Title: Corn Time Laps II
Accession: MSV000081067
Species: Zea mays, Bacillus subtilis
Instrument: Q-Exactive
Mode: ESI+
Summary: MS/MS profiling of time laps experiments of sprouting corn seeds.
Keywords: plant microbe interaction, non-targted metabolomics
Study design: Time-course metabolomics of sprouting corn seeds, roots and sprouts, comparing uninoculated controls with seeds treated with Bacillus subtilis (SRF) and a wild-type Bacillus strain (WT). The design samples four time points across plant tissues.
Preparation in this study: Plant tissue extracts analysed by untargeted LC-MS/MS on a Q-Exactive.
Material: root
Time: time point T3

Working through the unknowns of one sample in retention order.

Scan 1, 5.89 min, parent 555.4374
strong (>30%): 236.1283 [C13H18NO3+] 254.1387 [C13H20NO4+]
medium (5-30%): 163.1119 [C11H15O+] 190.1227 [C12H16NO+] 208.1335 [C12H18NO2+] 218.1179 [C13H16NO2+] 366.2639 [C21H36NO4+]
weak (<5%): 107.0492 [C7H7O+] 162.1279 [C11H16N+] 209.1175 [C12H17O3+]
Call: Best ion formula, uncertain: C31H59N2O6+.

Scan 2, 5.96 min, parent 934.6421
strong (>30%): 163.1119 [C11H15O+] 219.1747 [C15H23O+] 415.1754 [C23H27O7+] 471.2380 [C27H35O7+] 527.3004 [C31H43O7+]
medium (5-30%): 83.0493 [C5H7O+] 107.0492 [C7H7O+ hydroxybenzyl] 149.0599 [C9H9O2+] 205.1224 [C13H17O2+] 267.1224 [C14H19O5+] 563.2278 581.2387 [C32H37O10+] 583.3640 [C35H51O7+] 619.2900 637.3019 [C36H45O10+] 675.3536 693.3647 [C40H53O10+] 731.4164
Call: Likely CC(C)(C)c1cc(CCC(=O)OCC(CO)(COC(=O)CCc2cc(C(C)(C)C)c(O)c(C(C)(C)C)c2)COC(=O)CCc2cc(C(C)(C)C)c(O)c(C(C)(C)C)c2)cc(C(C)(C)C)c1O (C56H84O10, [M+NH4]+).
Structure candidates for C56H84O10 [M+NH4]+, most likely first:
- CC(C)(C)c1cc(CCC(=O)OCC(CO)(COC(=O)CCc2cc(C(C)(C)C)c(O)c(C(C)(C)C)c2)COC(=O)CCc2cc(C(C)(C)C)c(O)c(C(C)(C)C)c2)cc(C(C)(C)C)c1O: 75%
- none of these: 25%

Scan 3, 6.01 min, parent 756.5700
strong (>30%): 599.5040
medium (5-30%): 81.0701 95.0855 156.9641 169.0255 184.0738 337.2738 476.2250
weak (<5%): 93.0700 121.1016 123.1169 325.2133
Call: By mass alone: 95.0855 C7H11+, 81.0701 C6H9+. Ranked ion formulas (unconfirmed): C46H79NO5P+ (score 0.15, explains 80%). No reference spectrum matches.

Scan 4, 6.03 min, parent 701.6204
strong (>30%): 384.3259 [C26H42NO+] 401.3522 [C26H45N2O+] 665.5975 [C44H77N2O2+ loss of 2 H2O]
medium (5-30%): 105.0702 [C8H9+] 117.0703 [C9H9+] 131.0857 [C10H11+] 145.1014 [C11H13+] 355.2990 [C25H39O+] 382.1665 489.0825
weak (<5%): 245.1615
Call: Tentatively CCCCCCC(O)CCCCCCCCCCC(=O)NCc1cccc(CNC(=O)CCCCCCCCCCC(O)CCCCCC)c1 or a related isomer (C44H80N2O4, [M+H]+). Class: Fatty Acyls.
Structure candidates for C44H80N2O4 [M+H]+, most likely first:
- CCCCCCC(O)CCCCCCCCCCC(=O)NCc1cccc(CNC(=O)CCCCCCCCCCC(O)CCCCCC)c1: 52%
- none of these: 48%

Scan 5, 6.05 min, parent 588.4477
strong (>30%): 213.0759 [C10H13O5+]
medium (5-30%): 139.0755 [C8H11O2+] 149.0600 [C9H9O2+] 167.0703 [C9H11O3+] 185.0812 [C9H13O4+] 195.0654 [C10H11O4+] 269.1390 [C14H21O5+]
weak (<5%): 121.0649 [C8H9O+] 177.0546 [C10H9O3+] 287.1496 [C14H23O6+]
Call: Ion C32H62NO8+, likely [M+NH4]+ of C32H58O8; structure open. Class: Carboxylic acids and derivatives.
Structure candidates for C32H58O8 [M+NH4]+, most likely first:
- tris(2-ethylhexyl) 2-acetyloxypropane-1,2,3-tricarboxylate, CCCCC(CC)COC(=O)CC(CC(=O)OCC(CC)CCCC)(OC(C)=O)C(=O)OCC(CC)CCCC: 27%
- none of these: 73%

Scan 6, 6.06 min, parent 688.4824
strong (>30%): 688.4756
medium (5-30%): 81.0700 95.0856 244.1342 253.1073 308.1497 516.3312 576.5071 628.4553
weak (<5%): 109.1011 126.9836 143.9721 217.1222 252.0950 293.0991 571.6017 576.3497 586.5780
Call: By mass alone: 109.1011 C8H13+, 95.0856 C7H11+, 81.0700 C6H9+. Formula: undetermined. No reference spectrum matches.

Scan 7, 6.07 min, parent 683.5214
strong (>30%): 308.1490 [C16H22NO5+]
medium (5-30%): 216.1387 [C14H18NO+] 234.1487 [C14H20NO2+] 244.1331 [C15H18NO2+] 262.1440 [C15H20NO3+] 272.1283 [C16H18NO3+] 280.1539 [C15H22NO4+] 290.1387 [C16H20NO4+] 326.1593 [C16H24NO6+] 364.2122 [C20H30NO5+]
weak (<5%): 218.1537 [C14H20NO+] 382.2228 [C20H32NO6+]
Call: Best ion formula, uncertain: C38H71N2O8+.

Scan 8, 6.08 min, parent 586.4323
strong (>30%): 211.0604 [C10H11O5+]
medium (5-30%): 121.0646 [C8H9O+] 137.0599 [C8H9O2+] 165.0551 [C9H9O3+] 193.0499 [C10H9O4+] 267.1225 [C14H19O5+] 285.1333 [C14H21O6+]
Call: Best ion formula, uncertain: C32H60NO8+.
